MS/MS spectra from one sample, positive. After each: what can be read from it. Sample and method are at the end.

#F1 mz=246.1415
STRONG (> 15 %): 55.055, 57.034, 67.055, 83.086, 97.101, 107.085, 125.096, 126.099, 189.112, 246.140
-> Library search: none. No confident formula. Elutes at 259 s.

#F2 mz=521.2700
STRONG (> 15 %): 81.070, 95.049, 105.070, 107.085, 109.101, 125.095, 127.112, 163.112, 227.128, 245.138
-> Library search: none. Ranked ion formulas (unconfirmed): C23H41N2O11+, score 0.47. Low-mass fragments fit 163.112 C11H15O+, 127.112 C8H15O+, 109.101 C8H13+, 107.085 C8H11+, 105.070 C8H9+, 95.049 C6H7O+, 81.070 C6H9+. Elutes at 260 s.

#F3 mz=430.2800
STRONG (> 15 %): 81.070 [C6H9+], 95.085 [C7H11+], 97.101 [C7H13+], 107.085 [C8H11+], 123.080, 125.096, 189.112 [C9H17O4+], 227.127 [C12H19O4+], 273.221 [C19H29O+], 383.293
-> Tentative composition C22H40NO7+. Elutes at 260 s.

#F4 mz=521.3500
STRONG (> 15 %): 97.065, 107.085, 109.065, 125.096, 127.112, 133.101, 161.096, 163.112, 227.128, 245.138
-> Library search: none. Ranked ion formulas (unconfirmed): C27H53O7S+, score 0.28. Low-mass fragments fit 163.112 C11H15O+, 133.101 C10H13+, 127.112 C8H15O+, 109.065 C7H9O+, 107.085 C8H11+, 97.065 C6H9O+. Elutes at 262 s.

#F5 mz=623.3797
WEAK (≤ 15 %): 83.086 [C6H11+], 93.070 [C7H9+], 95.049 [C6H7O+], 141.091 [C8H13O2+], 166.086 [C9H12NO2+], 194.117 [C11H16NO2+], 208.134 | STRONG (> 15 %): 373.211 [C21H29N2O4+], 498.295 [C28H40N3O5+], 623.377 [C35H51N4O6+ (precursor)]
-> Tentative composition C35H51N4O6+. This scan alone may not settle the call. Elutes at 262 s.

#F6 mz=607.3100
WEAK (≤ 15 %): 59.050 [C3H7O+], 81.070, 109.065 [C7H9O+], 125.096, 151.076, 227.127 [C12H19O4+], 541.119 | STRONG (> 15 %): 166.086 [C9H12NO2+], 301.154 [C17H21N2O3+], 302.157
-> Ion C33H43N4O7+, likely [M+H]+ of C33H42N4O7; structure open. This scan alone may not settle the call. Elutes at 270 s.

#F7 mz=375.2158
STRONG (> 15 %): 71.049 [C4H7O+], 95.085 [C7H11+], 107.085 [C8H11+], 121.101, 123.080, 125.096, 127.112 [C8H15O+], 149.096 [C10H13O+], 155.107 [C9H15O2+], 189.127 [C13H17O+]
-> The ion is C22H31O5+. This scan alone may not settle the call. Elutes at 288 s.

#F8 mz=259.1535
STRONG (> 15 %): 69.070 [C5H9+], 81.070 [C6H9+], 93.070 [C7H9+], 95.086 [C7H11+], 97.065 [C6H9O+], 97.101 [C7H13+], 121.101, 139.112 [C9H15O+], 203.127 [C10H19O4+ (C3H4O lost)], 259.152 [C13H23O5+ (precursor)]
-> Tentative composition C13H23O5+. Elutes at 289 s.
Structure candidates for C13H22O5 [M+H]+, most likely first: 10-(oxiran-2-ylmethoxy)-10-oxodecanoic acid, O=C(O)CCCCCCCCC(=O)OCC1CO1 12%; other 88%

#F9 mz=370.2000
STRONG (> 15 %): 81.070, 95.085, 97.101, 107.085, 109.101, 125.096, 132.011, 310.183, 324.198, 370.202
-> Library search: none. No confident formula. Low-mass fragments fit 109.101 C8H13+, 107.085 C8H11+, 97.101 C7H13+, 95.085 C7H11+, 81.070 C6H9+. Elutes at 293 s.

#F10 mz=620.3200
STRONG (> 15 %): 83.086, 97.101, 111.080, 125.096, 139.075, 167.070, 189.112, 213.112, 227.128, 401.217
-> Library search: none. Ranked ion formulas (unconfirmed): C36H46NO8+, score 0.56. If C36H46NO8+: fragments: 401.217 C20H33O8+, 227.128 C12H19O4+, 213.112 C11H17O4+, 189.112 C9H17O4+, 167.070 C9H11O3+, 139.075 C8H11O2+, 111.080 C7H11O+, 97.101 C7H13+, 83.086 C6H11+. Elutes at 295 s.

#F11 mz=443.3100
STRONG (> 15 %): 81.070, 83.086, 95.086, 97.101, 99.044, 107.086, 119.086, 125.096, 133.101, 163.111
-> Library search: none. Ranked ion formulas (unconfirmed): C23H43N2O6+, score 0.41. Low-mass fragments fit 163.111 C11H15O+, 133.101 C10H13+, 119.086 C9H11+, 107.086 C8H11+, 99.044 C5H7O2+, 97.101 C7H13+, 95.086 C7H11+, 83.086 C6H11+, 81.070 C6H9+. Elutes at 295 s.

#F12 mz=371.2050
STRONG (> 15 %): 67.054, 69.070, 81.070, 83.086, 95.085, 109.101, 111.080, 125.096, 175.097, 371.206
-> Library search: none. Ranked ion formulas (unconfirmed): C19H31O7+, score 0.64. If C19H31O7+: fragment formulas: 175.097 C8H15O4+, 111.080 C7H11O+, 109.101 C8H13+, 95.085 C7H11+, 83.086 C6H11+, 81.070 C6H9+, 69.070 C5H9+, 67.054 C5H7+. Elutes at 324 s.

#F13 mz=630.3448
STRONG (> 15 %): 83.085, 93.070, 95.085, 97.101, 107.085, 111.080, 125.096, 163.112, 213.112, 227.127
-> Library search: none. Ranked ion formulas (unconfirmed): C35H52NO7S+, score 0.72. If C35H52NO7S+: fragment formulas: 227.127 C12H19O4+, 213.112 C11H17O4+, 163.112 C11H15O+, 111.080 C7H11O+, 107.085 C8H11+, 97.101 C7H13+, 95.085 C7H11+, 93.070 C7H9+, 83.085 C6H11+. Elutes at 337 s.

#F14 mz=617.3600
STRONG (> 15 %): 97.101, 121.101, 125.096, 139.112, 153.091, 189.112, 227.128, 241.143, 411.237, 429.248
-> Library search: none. No confident formula. Low-mass fragments fit 139.112 C9H15O+, 97.101 C7H13+. Elutes at 346 s.

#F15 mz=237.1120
WEAK (≤ 15 %): 67.055 [C5H7+], 93.070 [C7H9+], 121.101, 209.082 [C11H13O4+ (C2H4 lost)] | STRONG (> 15 %): 71.086 [C5H11+], 81.070 [C6H9+], 95.086 [C7H11+], 107.085 [C8H11+], 109.065 [C7H9O+], 227.092
-> Tentative composition C13H17O4+. Elutes at 359 s.

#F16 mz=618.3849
STRONG (> 15 %): 81.070 [C6H9+], 97.101 [C7H13+], 107.085 [C8H11+], 123.117 [C9H15+], 125.096, 187.133 [C10H19O3+], 189.112 [C9H17O4+], 227.128 [C12H19O4+], 397.222 [C21H33O7+], 413.254 [C22H37O7+]
-> Tentative composition C31H56NO11+. Elutes at 360 s.

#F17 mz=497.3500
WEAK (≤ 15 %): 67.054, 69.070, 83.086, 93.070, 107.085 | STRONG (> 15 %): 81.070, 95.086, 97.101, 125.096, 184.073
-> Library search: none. No confident formula. Low-mass fragments fit 107.085 C8H11+, 97.101 C7H13+, 95.086 C7H11+, 93.070 C7H9+, 83.086 C6H11+, 81.070 C6H9+, 69.070 C5H9+, 67.054 C5H7+. Elutes at 367 s.

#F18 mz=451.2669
STRONG (> 15 %): 55.055 [C4H7+], 81.070 [C6H9+], 83.086 [C6H11+], 93.070 [C7H9+], 95.086 [C7H11+], 97.101 [C7H13+], 107.085 [C8H11+], 109.101 [C8H13+], 121.101, 125.096
-> Tentative composition C25H39O7+. This scan alone may not settle the call. Elutes at 368 s.

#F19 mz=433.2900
STRONG (> 15 %): 71.086, 81.070, 95.085, 97.101, 107.085, 123.081, 125.096, 133.101, 163.112, 227.128
-> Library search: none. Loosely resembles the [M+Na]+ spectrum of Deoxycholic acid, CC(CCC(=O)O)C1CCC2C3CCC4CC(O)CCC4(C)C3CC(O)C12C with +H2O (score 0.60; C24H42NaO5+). Ranked ion formulas (unconfirmed): C21H41N2O7+, score 0.73. If C21H41N2O7+: fragment formulas: 227.128 C12H19O4+, 163.112 C11H15O+, 133.101 C10H13+, 107.085 C8H11+, 97.101 C7H13+, 95.085 C7H11+, 81.070 C6H9+, 71.086 C5H11+. Elutes at 368 s.

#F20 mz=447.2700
WEAK (≤ 15 %): 83.086 [C6H11+], 123.080 | STRONG (> 15 %): 81.070 [C6H9+], 93.070 [C7H9+], 95.085 [C7H11+], 107.085 [C8H11+], 109.065 [C7H9O+], 109.101 [C8H13+], 125.096, 447.272 [C24H40NaO6+ (precursor)]
-> Tentative composition C24H40NaO6+. This ion alone may not settle the call. Elutes at 370 s.

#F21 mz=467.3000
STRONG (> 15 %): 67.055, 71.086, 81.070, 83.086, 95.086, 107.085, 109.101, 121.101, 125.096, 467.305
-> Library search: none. Ranked ion formulas (unconfirmed): C26H43O7+, score 0.84. If C26H43O7+: assigned ions: 109.101 C8H13+, 107.085 C8H11+, 95.086 C7H11+, 83.086 C6H11+, 81.070 C6H9+, 71.086 C5H11+, 67.055 C5H7+. Elutes at 372 s.

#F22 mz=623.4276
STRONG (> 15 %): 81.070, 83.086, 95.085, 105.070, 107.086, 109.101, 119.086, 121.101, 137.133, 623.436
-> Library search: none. Ranked ion formulas (unconfirmed): C39H59O6+, score 0.15. Low-mass fragments fit 137.133 C10H17+, 119.086 C9H11+, 109.101 C8H13+, 107.086 C8H11+, 105.070 C8H9+, 95.085 C7H11+, 83.086 C6H11+, 81.070 C6H9+. Elutes at 381 s.

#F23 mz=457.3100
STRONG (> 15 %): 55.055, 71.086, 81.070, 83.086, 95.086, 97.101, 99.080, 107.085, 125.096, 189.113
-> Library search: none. Ranked ion formulas (unconfirmed): C32H41O2+, score 0.68. If C32H41O2+: main product ions: 107.085 C8H11+, 99.080 C6H11O+, 97.101 C7H13+, 95.086 C7H11+, 83.086 C6H11+, 81.070 C6H9+, 71.086 C5H11+, 55.055 C4H7+. Elutes at 386 s.

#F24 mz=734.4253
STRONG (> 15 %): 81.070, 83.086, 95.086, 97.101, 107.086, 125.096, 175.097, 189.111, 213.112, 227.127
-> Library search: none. Ranked ion formulas (unconfirmed): C43H60NO9+, score 0.48. Low-mass fragments fit 107.086 C8H11+, 97.101 C7H13+, 95.086 C7H11+, 83.086 C6H11+, 81.070 C6H9+. Elutes at 388 s.

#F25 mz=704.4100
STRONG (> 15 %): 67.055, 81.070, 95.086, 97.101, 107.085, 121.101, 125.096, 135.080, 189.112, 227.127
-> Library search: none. Ranked ion formulas (unconfirmed): C37H58N3O10+, score 0.15. Low-mass fragments fit 107.085 C8H11+, 97.101 C7H13+, 95.086 C7H11+, 81.070 C6H9+, 67.055 C5H7+. Elutes at 389 s.

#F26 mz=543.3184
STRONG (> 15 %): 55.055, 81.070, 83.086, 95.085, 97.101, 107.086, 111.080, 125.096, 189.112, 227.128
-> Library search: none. Ranked ion formulas (unconfirmed): C27H48N2O7P+, score 0.68. Top candidate: [M+H]+ of C27H47N2O7P. If C27H48N2O7P+: fragment formulas: 227.128 C12H19O4+, 189.112 C9H17O4+, 111.080 C7H11O+, 107.086 C8H11+, 97.101 C7H13+, 95.085 C7H11+, 83.086 C6H11+, 81.070 C6H9+, 55.055 C4H7+. Elutes at 391 s.

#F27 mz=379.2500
STRONG (> 15 %): 69.070 [C5H9+], 71.086 [C5H11+], 81.070 [C6H9+], 93.070 [C7H9+], 97.065 [C6H9O+], 99.080 [C6H11O+], 107.086 [C8H11+], 109.101 [C8H13+], 125.096, 379.246 [C22H35O5+ (precursor)]
-> Tentative composition C22H35O5+. Elutes at 391 s.

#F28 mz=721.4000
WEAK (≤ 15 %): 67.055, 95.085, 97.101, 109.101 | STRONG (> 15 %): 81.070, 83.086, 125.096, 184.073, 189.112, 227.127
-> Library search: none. No confident formula. Low-mass fragments fit 109.101 C8H13+, 97.101 C7H13+, 95.085 C7H11+, 83.086 C6H11+, 81.070 C6H9+, 67.055 C5H7+. Elutes at 411 s.

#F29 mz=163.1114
STRONG (> 15 %): 72.937, 79.054 [C6H7+ (C5H8O lost)], 81.070 [C6H9+ (C5H6O lost)], 93.070 [C7H9+ (C4H6O lost)], 105.033 [C7H5O+ (C4H10 lost)], 107.085 [C8H11+ (C3H4O lost)], 113.964, 121.101, 131.974, 163.111 [C11H15O+ (precursor)]
-> The ion is C11H15O+. Elutes at 415 s.

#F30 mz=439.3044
STRONG (> 15 %): 57.070 [C4H9+], 67.055 [C5H7+], 69.070 [C5H9+], 71.086 [C5H11+], 81.070 [C6H9+], 89.060, 95.085 [C7H11+], 109.101 [C8H13+], 169.122 [C10H17O2+], 279.232 [C18H31O2+]
-> Ion C25H43O6+, likely [M+H]+ of C25H42O6; structure open. This scan alone may not settle the call. Elutes at 421 s.

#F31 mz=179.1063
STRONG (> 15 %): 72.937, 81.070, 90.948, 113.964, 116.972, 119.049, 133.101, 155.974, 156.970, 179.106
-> The ion is C11H15O2+. Elutes at 468 s.

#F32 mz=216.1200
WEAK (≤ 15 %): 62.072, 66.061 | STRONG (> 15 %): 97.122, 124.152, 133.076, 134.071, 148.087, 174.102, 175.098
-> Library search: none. No confident formula. Low-mass fragments fit 148.087 C8H10N3+, 134.071 C7H8N3+, 133.076 C8H9N2+. Elutes at 703 s.

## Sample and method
Source: Homo sapiens
Mass spectrometer: Q Exactive
Method: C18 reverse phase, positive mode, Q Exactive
Extract: ethanol-water (9:1)
Treatment: sleep restriction/sleep loss
Material: stool
Time: visit 1
Study: ONR Primary - Stool
Keywords: metabolomics, GNPS, Humans, Sleep
